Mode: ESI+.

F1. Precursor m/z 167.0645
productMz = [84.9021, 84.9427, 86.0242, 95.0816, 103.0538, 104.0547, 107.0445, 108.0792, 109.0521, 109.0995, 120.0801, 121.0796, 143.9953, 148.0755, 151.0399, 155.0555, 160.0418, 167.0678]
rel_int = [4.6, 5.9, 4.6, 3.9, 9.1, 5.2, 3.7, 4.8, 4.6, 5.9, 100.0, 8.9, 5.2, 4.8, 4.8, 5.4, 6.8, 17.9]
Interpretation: Fragments with one fitting formula: 120.0801 C8H10N+, 103.0538 C8H7+. Often a marker: 120.0801 (phenylalanine immonium); isomers are possible. Formula: undetermined. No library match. Retention 36 s.

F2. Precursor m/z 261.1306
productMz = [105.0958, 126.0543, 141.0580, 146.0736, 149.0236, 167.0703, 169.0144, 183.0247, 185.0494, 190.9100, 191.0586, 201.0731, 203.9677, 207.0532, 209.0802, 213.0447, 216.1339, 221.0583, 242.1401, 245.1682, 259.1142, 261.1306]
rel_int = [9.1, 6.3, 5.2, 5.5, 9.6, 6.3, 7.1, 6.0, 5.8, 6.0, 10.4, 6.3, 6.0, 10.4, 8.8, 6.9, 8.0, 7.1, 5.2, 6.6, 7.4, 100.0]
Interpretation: Ion formula probably C10H22NaO6+. This ion alone may not settle the call. Retention 41 s.

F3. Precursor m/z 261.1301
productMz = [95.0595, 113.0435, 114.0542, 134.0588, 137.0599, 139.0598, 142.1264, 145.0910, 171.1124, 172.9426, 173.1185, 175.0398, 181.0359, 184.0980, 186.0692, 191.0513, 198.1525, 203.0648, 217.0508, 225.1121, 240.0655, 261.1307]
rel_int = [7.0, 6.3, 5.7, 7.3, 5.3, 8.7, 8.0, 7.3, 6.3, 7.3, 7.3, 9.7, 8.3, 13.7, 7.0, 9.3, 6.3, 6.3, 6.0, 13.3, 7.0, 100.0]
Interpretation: Ion formula probably C10H22NaO6+. This ion alone may not settle the call. Retention 44 s.

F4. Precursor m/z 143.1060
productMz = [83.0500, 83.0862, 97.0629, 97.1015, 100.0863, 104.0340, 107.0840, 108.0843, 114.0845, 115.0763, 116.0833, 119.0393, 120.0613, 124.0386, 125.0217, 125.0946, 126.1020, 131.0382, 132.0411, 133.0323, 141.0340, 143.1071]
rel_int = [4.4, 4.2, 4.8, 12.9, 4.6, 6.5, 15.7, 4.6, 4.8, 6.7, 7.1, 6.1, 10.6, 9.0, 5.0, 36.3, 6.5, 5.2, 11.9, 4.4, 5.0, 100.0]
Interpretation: Ion formula C8H15O2+; adduct and structure open. This scan alone may not settle the call. Retention 45 s.

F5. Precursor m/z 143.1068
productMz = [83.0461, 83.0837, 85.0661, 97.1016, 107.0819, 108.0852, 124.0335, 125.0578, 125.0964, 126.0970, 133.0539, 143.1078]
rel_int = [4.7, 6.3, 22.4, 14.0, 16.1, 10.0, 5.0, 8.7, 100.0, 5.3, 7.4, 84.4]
ion = ["", "", "", "C7H13+ (CH2O2 lost)", "", "", "", "", "C8H13O+ (H2O lost)", "", "", "C8H15O2+ (precursor)"]
Interpretation: Likely formula C8H14O2 ([M+H]+, ion C8H15O2+). This scan alone may not settle the call. Confidence 0.91. Retention 46 s.
Structure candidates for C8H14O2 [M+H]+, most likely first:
- CCCC1CCCC(=O)O1 7%
- gamma-Octanolactone, CCCCC1CCC(=O)O1 3%
- 4-hydroxy-6-methylhept-3-en-2-one, CC(=O)C=C(O)CC(C)C 3%
- something else 87%

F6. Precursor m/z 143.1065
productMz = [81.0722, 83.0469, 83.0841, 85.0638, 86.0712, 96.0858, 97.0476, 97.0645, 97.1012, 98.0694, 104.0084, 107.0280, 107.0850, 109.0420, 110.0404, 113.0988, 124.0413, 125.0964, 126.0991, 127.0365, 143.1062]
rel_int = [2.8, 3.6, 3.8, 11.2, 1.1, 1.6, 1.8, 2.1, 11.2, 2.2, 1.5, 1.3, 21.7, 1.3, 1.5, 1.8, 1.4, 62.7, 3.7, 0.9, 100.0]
ion = ["", "", "", "C5H9O+ (C3H6O lost)", "", "", "", "", "C7H13+ (CH2O2 lost)", "", "", "", "C8H11+ (2 H2O lost)", "", "", "", "", "C8H13O+ (H2O lost)", "", "", "C8H15O2+ (precursor)"]
Interpretation: Likely formula C8H14O2 ([M+H]+, ion C8H15O2+). This scan alone may not settle the call. Confidence 0.74. Retention 47 s.

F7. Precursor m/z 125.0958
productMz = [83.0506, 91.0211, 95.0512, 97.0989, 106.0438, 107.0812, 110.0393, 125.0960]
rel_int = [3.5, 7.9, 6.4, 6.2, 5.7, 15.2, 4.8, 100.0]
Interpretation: Ion formula probably C8H13O+. Retention 48 s.

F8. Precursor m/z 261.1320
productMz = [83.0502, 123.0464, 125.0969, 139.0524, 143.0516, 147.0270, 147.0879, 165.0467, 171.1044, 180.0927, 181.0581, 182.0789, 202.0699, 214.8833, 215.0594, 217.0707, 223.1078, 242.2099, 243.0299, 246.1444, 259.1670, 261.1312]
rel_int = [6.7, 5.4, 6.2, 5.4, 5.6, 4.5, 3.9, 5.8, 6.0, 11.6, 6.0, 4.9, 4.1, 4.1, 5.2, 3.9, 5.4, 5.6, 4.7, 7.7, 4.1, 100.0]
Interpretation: Ion formula probably C10H22NaO6+. This ion alone may not settle the call. Retention 49 s.

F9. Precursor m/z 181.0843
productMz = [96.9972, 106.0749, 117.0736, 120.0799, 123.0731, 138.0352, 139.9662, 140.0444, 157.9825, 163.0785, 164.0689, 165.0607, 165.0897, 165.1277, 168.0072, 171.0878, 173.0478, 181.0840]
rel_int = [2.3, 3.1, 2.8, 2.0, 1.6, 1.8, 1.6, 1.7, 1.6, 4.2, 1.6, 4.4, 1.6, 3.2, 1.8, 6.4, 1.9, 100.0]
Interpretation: Fragments with one fitting formula: 120.0799 C8H10N+. Often a marker: 120.0799 (phenylalanine immonium); isomers are possible. Formula: undetermined. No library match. Retention 58 s.

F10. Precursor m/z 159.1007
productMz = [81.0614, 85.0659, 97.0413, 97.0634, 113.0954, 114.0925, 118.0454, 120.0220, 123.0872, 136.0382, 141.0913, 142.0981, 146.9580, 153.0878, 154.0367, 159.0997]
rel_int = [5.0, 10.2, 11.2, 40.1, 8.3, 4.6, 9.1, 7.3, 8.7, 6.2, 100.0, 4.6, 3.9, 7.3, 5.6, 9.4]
ion = ["", "", "", "", "C7H13O+ (CH2O2 lost)", "", "", "", "", "", "C8H13O2+ (H2O lost)", "", "", "", "", "C8H15O3+ (precursor)"]
Interpretation: Likely formula C8H14O3 ([M+H]+, ion C8H15O3+). This scan alone may not settle the call. Confidence 0.84. Retention 60 s.

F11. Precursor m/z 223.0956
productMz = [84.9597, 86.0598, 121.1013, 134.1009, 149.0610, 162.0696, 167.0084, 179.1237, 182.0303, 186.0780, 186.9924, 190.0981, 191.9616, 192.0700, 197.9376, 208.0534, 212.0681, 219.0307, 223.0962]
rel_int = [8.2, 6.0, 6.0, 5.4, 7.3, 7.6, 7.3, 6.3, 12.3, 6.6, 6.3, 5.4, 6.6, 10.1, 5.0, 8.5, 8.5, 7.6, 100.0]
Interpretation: Ion formula probably C12H15O4+. This scan alone may not settle the call. Retention 65 s.

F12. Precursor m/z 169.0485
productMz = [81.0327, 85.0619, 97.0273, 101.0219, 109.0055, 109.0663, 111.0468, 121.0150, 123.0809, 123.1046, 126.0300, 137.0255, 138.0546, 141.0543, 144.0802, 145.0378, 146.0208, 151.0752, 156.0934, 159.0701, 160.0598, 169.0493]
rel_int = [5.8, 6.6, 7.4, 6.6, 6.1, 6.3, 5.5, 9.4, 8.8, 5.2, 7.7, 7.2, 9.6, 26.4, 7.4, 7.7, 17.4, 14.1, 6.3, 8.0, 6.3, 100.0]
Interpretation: Precursor loses CO to 141.0543. Fragments with one fitting formula: 141.0543 C7H9O3+. Formula: undetermined. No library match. Retention 74 s.

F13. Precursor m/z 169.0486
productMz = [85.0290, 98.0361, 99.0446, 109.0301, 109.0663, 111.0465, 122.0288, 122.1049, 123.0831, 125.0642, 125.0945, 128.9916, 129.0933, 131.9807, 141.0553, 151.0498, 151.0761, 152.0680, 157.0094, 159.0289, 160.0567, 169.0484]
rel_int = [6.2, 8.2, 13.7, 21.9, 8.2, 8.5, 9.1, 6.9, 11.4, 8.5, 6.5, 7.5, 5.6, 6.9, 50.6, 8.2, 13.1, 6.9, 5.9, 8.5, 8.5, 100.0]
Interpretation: Ion formula probably C8H9O4+. This scan alone may not settle the call. Retention 75 s.

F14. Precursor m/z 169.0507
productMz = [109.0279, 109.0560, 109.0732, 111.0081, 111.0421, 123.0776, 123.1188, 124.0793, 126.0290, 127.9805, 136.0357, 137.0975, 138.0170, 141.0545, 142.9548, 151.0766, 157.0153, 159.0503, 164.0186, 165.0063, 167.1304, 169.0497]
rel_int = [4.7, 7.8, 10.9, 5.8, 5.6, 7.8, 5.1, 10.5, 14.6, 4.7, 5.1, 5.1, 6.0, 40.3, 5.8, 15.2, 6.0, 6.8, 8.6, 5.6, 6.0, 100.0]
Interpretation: Precursor loses CO to 141.0545. Fragments with one fitting formula: 141.0545 C7H9O3+, 111.0081 C5H3O3+. Formula: undetermined. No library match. Retention 76 s.

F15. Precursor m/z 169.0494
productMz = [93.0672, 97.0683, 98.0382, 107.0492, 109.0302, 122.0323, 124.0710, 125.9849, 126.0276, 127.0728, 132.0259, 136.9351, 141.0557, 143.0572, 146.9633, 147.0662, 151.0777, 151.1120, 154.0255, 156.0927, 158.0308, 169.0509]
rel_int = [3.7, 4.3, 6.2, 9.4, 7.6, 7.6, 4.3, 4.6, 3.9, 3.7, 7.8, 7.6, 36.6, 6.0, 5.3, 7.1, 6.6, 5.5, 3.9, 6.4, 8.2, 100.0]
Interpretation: Fragments with one fitting formula: 107.0492 C7H7O+. Formula: undetermined. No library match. Retention 77 s.
